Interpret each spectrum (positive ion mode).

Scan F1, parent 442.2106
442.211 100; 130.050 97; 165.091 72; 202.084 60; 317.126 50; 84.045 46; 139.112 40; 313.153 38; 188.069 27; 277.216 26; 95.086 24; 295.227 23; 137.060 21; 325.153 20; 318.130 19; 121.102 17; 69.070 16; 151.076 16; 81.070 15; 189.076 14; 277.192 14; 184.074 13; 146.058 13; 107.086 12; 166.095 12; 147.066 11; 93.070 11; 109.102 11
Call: C25H29N3NaO3+; most likely C25H29N3O3 as [M+Na]+. No structure assigned. Confidence 0.75. It comes off at 253 s.
Assigned peaks: 69.070 C5H9+; 81.070 C6H9+; 84.045 C4H6NO+; 93.070 C7H9+; 95.086 C7H11+; 107.086 C8H11+; 109.102 C8H13+; 121.102 C9H13+; 130.050 C5H8NO3+; 137.060 C8H9O2+; 139.112 C9H15O+; 146.058 C7H9NNaO+; 151.076 C9H11O2+; 165.091 C10H13O2+; 184.074 C10H11NNaO+; 188.069 C9H11NNaO2+; 189.076 C9H12NNaO2+•; 202.084 C10H13NNaO2+; 277.192 C16H25N2O2+ loss of C9H4NNaO; 313.153 C16H22N2NaO3+ loss of C9H7N; 317.126 C18H18N2NaO2+ loss of C7H11NO; 325.153 C17H22N2NaO3+ loss of C8H7N; 442.211 C25H29N3NaO3+ (precursor)

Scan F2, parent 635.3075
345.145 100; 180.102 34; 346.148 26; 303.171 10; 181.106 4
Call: C34H43N4O8+; most likely C34H42N4O8 as [M+H]+. No structure assigned. Class: Tetrapyrroles and derivatives. Confidence 0.87. It comes off at 253 s.
Assigned peaks: 180.102 C10H14NO2+; 303.171 C17H23N2O3+; 345.145 C18H21N2O5+

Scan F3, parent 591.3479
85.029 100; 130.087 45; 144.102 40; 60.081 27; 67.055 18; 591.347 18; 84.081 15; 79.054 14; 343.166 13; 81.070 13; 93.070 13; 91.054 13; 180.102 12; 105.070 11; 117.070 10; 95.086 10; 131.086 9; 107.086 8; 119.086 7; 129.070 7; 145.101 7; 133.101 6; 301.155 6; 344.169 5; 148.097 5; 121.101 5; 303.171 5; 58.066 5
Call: By mass alone: 148.097 C6H14NO3+, 145.101 C11H13+, 144.102 C7H14NO2+, 133.101 C10H13+, 131.086 C10H11+, 130.087 C6H12NO2+, 129.070 C10H9+, 121.101 C9H13+, 119.086 C9H11+, 117.070 C9H9+, 107.086 C8H11+, 105.070 C8H9+, 95.086 C7H11+, 93.070 C7H9+, 91.054 C7H7+, 85.029 C4H5O2+, 84.081 C5H10N+, 81.070 C6H9+, 79.054 C6H7+, 67.055 C5H7+, 60.081 C3H10N+, 58.066 C3H8N+. Ranked ion formulas (unconfirmed): C32H51N2O6S+ (score 0.12, explains 100%). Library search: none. It comes off at 254 s.

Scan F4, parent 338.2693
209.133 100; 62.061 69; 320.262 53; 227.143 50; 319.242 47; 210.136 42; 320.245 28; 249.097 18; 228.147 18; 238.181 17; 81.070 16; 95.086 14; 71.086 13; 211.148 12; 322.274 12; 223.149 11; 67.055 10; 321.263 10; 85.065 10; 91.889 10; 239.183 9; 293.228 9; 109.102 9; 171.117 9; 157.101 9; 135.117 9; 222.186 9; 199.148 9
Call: The ion is C20H36NO3+. Much of the strong signal is not assigned to this ion. It comes off at 254 s.

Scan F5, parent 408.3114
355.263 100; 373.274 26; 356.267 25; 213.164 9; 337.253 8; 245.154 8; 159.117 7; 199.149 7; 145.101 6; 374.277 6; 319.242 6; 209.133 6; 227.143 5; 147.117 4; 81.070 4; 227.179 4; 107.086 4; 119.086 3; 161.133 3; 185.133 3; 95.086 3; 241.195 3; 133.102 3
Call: [M+NH4]+ of C24H38O4; a weak lead is 7alpha-hydroxy-3-oxo-5beta-cholan-24-oate, CC(CCC(=O)O)C1CCC2C3C(O)CC4CC(=O)CCC4(C)C3CCC12C or something close to it. Class: Steroids and steroid derivatives. Confidence 0.68. It comes off at 256 s.
Assigned peaks: 145.101 C11H13+; 147.117 C11H15+; 159.117 C12H15+; 199.149 C15H19+; 209.133 C16H17+ loss of C8H25NO4; 213.164 C16H21+ loss of C8H21NO4; 319.242 C24H31+ loss of H11NO4; 337.253 C24H33O+ loss of H9NO3; 355.263 C24H35O2+ loss of 2 H2O + NH3; 373.274 C24H37O3+ loss of H2O + NH3
Structure candidates for C24H38O4 [M+NH4]+, most likely first: Apocholic acid, CC(CCC(=O)O)C1CCC2=C3CCC4CC(O)CCC4(C)C3CC(O)C21C: 30%; 7alpha-hydroxy-3-oxo-5beta-cholan-24-oate, CC(CCC(=O)O)C1CCC2C3C(O)CC4CC(=O)CCC4(C)C3CCC12C: 12%; something else: 58%

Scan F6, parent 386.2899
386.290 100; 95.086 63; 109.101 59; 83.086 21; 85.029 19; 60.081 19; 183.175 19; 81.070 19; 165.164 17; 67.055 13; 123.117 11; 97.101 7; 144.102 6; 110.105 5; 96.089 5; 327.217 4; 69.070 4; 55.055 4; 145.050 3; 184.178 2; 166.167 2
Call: C21H40NO5+; most likely C21H39NO5 as [M+H]+. No structure assigned. Confidence 0.84. It comes off at 257 s.
Assigned peaks: 55.055 C4H7+; 60.081 C3H10N+; 67.055 C5H7+; 69.070 C5H9+; 81.070 C6H9+; 83.086 C6H11+; 85.029 C4H5O2+; 95.086 C7H11+; 97.101 C7H13+; 109.101 C8H13+; 123.117 C9H15+; 144.102 C7H14NO2+; 145.050 C6H9O4+; 165.164 C12H21+; 183.175 C12H23O+; 327.217 C18H31O5+ loss of C3H9N; 386.290 C21H40NO5+ (precursor)

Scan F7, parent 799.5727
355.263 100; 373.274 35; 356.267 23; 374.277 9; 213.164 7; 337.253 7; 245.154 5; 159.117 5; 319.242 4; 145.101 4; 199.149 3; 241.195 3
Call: Ion formula probably C48H79O9+. This ion alone may not settle the call. Confidence 0.63. It comes off at 258 s.
Assigned peaks: 159.117 C12H15+; 213.164 C16H21+; 245.154 C16H21O2+; 319.242 C24H31+; 337.253 C24H33O+; 355.263 C24H35O2+; 373.274 C24H37O3+

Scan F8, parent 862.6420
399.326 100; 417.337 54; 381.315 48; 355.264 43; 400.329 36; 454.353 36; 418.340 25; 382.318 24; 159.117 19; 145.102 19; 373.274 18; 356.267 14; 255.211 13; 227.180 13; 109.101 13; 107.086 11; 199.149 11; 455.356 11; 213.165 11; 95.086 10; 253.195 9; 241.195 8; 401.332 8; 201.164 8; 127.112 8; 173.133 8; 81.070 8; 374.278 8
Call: By mass alone: 173.133 C13H17+, 159.117 C12H15+, 145.102 C11H13+, 127.112 C8H15O+, 109.101 C8H13+, 107.086 C8H11+, 95.086 C7H11+, 81.070 C6H9+. No confident formula. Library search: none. It comes off at 258 s.

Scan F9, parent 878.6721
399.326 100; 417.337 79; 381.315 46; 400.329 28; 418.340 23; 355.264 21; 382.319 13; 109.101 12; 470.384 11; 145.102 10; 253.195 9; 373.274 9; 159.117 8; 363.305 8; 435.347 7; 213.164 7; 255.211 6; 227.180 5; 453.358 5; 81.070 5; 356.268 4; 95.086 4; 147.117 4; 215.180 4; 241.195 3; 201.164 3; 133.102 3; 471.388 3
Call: By mass alone: 159.117 C12H15+, 145.102 C11H13+, 109.101 C8H13+. No confident formula. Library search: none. It comes off at 259 s.

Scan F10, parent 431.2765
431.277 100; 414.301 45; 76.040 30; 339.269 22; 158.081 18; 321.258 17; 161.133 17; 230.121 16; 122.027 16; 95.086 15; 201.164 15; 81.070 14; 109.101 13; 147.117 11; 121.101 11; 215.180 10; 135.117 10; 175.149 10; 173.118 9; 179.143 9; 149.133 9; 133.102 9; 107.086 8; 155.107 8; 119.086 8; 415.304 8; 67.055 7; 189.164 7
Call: Ion formula probably C24H40NaO5+. Confidence 0.89. It comes off at 260 s.
Assigned peaks: 67.055 C5H7+; 81.070 C6H9+; 95.086 C7H11+; 107.086 C8H11+; 109.101 C8H13+; 119.086 C9H11+; 121.101 C9H13+; 133.102 C10H13+; 135.117 C10H15+; 147.117 C11H15+; 149.133 C11H17+; 155.107 C9H15O2+; 161.133 C12H17+; 173.118 C9H17O3+; 175.149 C13H19+; 179.143 C12H19O+; 189.164 C14H21+; 201.164 C15H21+; 215.180 C16H23+; 339.269 C24H35O+ loss of H5NaO4; 431.277 C24H40NaO5+ (precursor)

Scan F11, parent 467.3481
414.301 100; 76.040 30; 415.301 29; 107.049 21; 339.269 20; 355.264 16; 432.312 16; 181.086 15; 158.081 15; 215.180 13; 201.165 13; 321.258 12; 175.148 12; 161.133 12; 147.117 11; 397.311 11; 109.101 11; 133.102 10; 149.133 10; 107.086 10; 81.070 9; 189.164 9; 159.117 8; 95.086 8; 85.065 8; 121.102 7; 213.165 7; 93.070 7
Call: [M+NH4]+ of C26H43NO5; probably Glycoursodeoxycholic acid, CC(CCC(=O)NCC(=O)O)C1CCC2C3C(O)CC4CC(O)CCC4(C)C3CCC12C or a near isomer. Class: Steroids and steroid derivatives. Confidence 0.82. It comes off at 261 s.
Assigned peaks: 76.040 C2H6NO2+; 81.070 C6H9+; 85.065 C5H9O+; 93.070 C7H9+; 95.086 C7H11+; 107.049 C7H7O+; 107.086 C8H11+; 109.101 C8H13+; 121.102 C9H13+; 133.102 C10H13+; 147.117 C11H15+; 149.133 C11H17+; 158.081 C7H12NO3+; 159.117 C12H15+; 161.133 C12H17+; 175.148 C13H19+; 181.086 C10H13O3+; 189.164 C14H21+; 201.165 C15H21+; 213.165 C16H21+; 215.180 C16H23+; 321.258 C24H33+ loss of C2H14N2O5; 339.269 C24H35O+ loss of C2H12N2O4; 355.264 C24H35O2+ loss of C2H12N2O3; 414.301 C26H40NO3+ loss of 2 H2O + NH3; 432.312 C26H42NO4+ loss of H2O + NH3

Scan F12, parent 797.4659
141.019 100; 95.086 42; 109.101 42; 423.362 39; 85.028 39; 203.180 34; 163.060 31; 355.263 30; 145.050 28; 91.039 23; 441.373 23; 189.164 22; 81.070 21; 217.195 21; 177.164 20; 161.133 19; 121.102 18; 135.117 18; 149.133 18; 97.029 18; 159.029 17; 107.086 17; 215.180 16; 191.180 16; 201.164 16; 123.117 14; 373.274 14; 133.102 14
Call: [M+H]+ of C42H68O14; a weak lead is Soyasaponin III, CC1(C)CC(O)C2(C)CCC3(C)C(=CCC4C5(C)CCC(OC6OC(C(=O)O)C(O)C(O)C6OC6OC(CO)C(O)C(O)C6O)C(C)(CO)C5CCC43C)C2C1 or something close to it. Confidence 0.52. It comes off at 261 s.
Assigned peaks: 81.070 C6H9+; 85.028 C4H5O2+; 91.039 C3H7O3+; 95.086 C7H11+; 97.029 C5H5O2+; 107.086 C8H11+; 109.101 C8H13+; 121.102 C9H13+; 123.117 C9H15+; 133.102 C10H13+; 135.117 C10H15+; 141.019 C6H5O4+; 145.050 C6H9O4+; 149.133 C11H17+; 159.029 C6H7O5+; 161.133 C12H17+; 163.060 C6H11O5+; 177.164 C13H21+; 189.164 C14H21+; 191.180 C14H23+; 201.164 C15H21+; 203.180 C15H23+; 215.180 C16H23+; 217.195 C16H25+; 355.263 C24H35O2+; 373.274 C24H37O3+; 423.362 C30H47O+; 441.373 C30H49O2+
Structure candidates for C42H68O14 [M+H]+, most likely first: Soyasaponin III, CC1(C)CC(O)C2(C)CCC3(C)C(=CCC4C5(C)CCC(OC6OC(C(=O)O)C(O)C(O)C6OC6OC(CO)C(O)C(O)C6O)C(C)(CO)C5CCC43C)C2C1: 29%; something else: 71%

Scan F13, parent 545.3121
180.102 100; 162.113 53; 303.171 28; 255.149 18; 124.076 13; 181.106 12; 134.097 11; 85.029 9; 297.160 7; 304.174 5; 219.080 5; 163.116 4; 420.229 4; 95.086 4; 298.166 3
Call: Ion formula probably C32H41N4O4+. Confidence 0.72. It comes off at 262 s.
Assigned peaks: 85.029 C4H5O2+; 124.076 C7H10NO+; 134.097 C9H12N+; 162.113 C7H16NO3+; 180.102 C10H14NO2+; 219.080 C16H11O+; 255.149 C16H19N2O+; 297.160 C18H21N2O2+; 303.171 C17H23N2O3+; 420.229 C25H30N3O3+ loss of C7H11NO

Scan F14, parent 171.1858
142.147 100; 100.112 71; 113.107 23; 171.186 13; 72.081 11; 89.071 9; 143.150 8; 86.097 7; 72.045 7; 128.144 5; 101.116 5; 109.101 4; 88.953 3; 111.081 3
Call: C10H23N2+; most likely C10H22N2 as [M+H]+. No structure assigned. Confidence 0.87. It comes off at 264 s.
Assigned peaks: 72.081 C4H10N+ loss of C6H13N; 86.097 C5H12N+ loss of C5H11N; 100.112 C6H14N+ loss of C4H9N; 113.107 C6H13N2+ loss of C4H10; 128.144 C8H18N+ loss of C2H5N; 171.186 C10H23N2+ (precursor)
Structure candidates for C10H22N2 [M+H]+, most likely first: N,N,N',N'-tetraethylethene-1,2-diamine, CCN(C=CN(CC)CC)CC: 17%; something else: 83%

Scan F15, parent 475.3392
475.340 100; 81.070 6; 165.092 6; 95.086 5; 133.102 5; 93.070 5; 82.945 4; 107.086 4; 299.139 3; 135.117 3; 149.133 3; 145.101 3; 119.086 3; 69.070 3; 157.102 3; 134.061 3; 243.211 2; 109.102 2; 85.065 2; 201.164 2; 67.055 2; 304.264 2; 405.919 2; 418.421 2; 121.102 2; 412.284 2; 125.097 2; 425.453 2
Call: Ion formula probably C27H48NaO5+. This scan alone may not settle the call. Confidence 0.70. It comes off at 264 s.
Assigned peaks: 67.055 C5H7+; 69.070 C5H9+; 81.070 C6H9+; 85.065 C5H9O+; 93.070 C7H9+; 95.086 C7H11+; 107.086 C8H11+; 109.102 C8H13+; 119.086 C9H11+; 121.102 C9H13+; 125.097 C8H13O+; 133.102 C10H13+; 135.117 C10H15+; 145.101 C11H13+; 149.133 C11H17+; 157.102 C12H13+; 165.092 C10H13O2+; 201.164 C15H21+; 243.211 C18H27+; 475.340 C27H48NaO5+ (precursor)

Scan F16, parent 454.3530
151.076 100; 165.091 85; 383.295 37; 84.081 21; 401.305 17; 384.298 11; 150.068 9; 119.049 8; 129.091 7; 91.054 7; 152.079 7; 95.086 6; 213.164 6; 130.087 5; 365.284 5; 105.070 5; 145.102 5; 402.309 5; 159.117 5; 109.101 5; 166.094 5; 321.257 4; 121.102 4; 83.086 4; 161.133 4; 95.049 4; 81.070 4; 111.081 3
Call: Ion formula probably C26H48NO5+. Confidence 0.87. It comes off at 266 s.
Assigned peaks: 83.086 C6H11+; 91.054 C7H7+; 95.086 C7H11+; 105.070 C8H9+; 109.101 C8H13+; 119.049 C8H7O+; 121.102 C9H13+; 129.091 C7H13O2+; 145.102 C11H13+; 151.076 C9H11O2+; 159.117 C12H15+; 165.091 C10H13O2+; 213.164 C16H21+; 321.257 C24H33+ loss of C2H15NO5; 365.284 C26H37O+ loss of H11NO4; 383.295 C26H39O2+ loss of H9NO3; 401.305 C26H41O3+ loss of 2 H2O + NH3

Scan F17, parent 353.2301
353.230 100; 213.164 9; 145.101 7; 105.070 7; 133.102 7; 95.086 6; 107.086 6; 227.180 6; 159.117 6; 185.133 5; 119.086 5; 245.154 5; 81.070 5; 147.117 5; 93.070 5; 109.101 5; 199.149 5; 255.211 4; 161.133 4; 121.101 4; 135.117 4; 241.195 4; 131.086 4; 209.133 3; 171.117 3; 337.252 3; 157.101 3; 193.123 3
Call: Ion formula probably C18H34NaO5+. This scan alone may not settle the call. Confidence 0.74. It comes off at 266 s.
Assigned peaks: 81.070 C6H9+; 93.070 C7H9+; 95.086 C7H11+; 105.070 C8H9+; 107.086 C8H11+; 109.101 C8H13+; 119.086 C9H11+; 121.101 C9H13+; 131.086 C10H11+; 133.102 C10H13+; 135.117 C10H15+; 145.101 C11H13+; 147.117 C11H15+; 157.101 C12H13+ loss of C6H21NaO5; 159.117 C12H15+ loss of C6H19NaO5; 161.133 C12H17+ loss of C6H17NaO5; 171.117 C13H15+ loss of C5H19NaO5; 185.133 C14H17+ loss of C4H17NaO5; 193.123 C12H17O2+ loss of C6H17NaO3; 199.149 C15H19+ loss of C3H15NaO5; 213.164 C16H21+ loss of C2H13NaO5; 227.180 C17H23+ loss of CH11NaO5; 353.230 C18H34NaO5+ (precursor)

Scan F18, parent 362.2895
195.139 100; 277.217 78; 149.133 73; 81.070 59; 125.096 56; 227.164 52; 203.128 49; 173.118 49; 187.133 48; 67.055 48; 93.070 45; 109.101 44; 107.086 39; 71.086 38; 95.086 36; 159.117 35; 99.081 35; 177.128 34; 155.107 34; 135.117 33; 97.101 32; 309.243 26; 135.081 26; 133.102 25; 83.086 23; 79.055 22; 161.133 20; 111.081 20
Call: C19H40NO5+; most likely C19H36O5 as [M+NH4]+. No structure assigned. Class: Fatty Acyls. Confidence 0.98. It comes off at 267 s.
Assigned peaks: 67.055 C5H7+; 71.086 C5H11+; 79.055 C6H7+; 81.070 C6H9+; 83.086 C6H11+; 93.070 C7H9+; 95.086 C7H11+; 97.101 C7H13+; 99.081 C6H11O+; 107.086 C8H11+; 109.101 C8H13+; 111.081 C7H11O+; 125.096 C8H13O+; 133.102 C10H13+; 135.081 C9H11O+; 135.117 C10H15+; 149.133 C11H17+; 155.107 C9H15O2+; 159.117 C12H15+; 161.133 C12H17+; 173.118 C9H17O3+ loss of C10H23NO2; 177.128 C12H17O+ loss of C7H23NO4; 187.133 C10H19O3+ loss of C9H21NO2; 195.139 C12H19O2+ loss of C7H21NO3; 203.128 C10H19O4+ loss of C9H21NO; 277.217 C18H29O2+ loss of CH11NO3; 309.243 C19H33O3+ loss of 2 H2O + NH3

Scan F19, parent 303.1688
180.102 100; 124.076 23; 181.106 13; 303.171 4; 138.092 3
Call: C17H23N2O3+; most likely C17H22N2O3 as [M+H]+. No structure assigned. Confidence 0.72. It comes off at 269 s.
Assigned peaks: 124.076 C7H10NO+ loss of C10H13NO2; 180.102 C10H14NO2+ loss of C7H9NO; 303.171 C17H23N2O3+ (precursor)

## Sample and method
Source: Homo sapiens
MS platform: Q Exactive
Preparation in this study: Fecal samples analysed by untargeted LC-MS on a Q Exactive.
Material: feces
Clinical group: inflammatory bowel disease
Title: IBD Stool Samples Metabolomics
MassIVE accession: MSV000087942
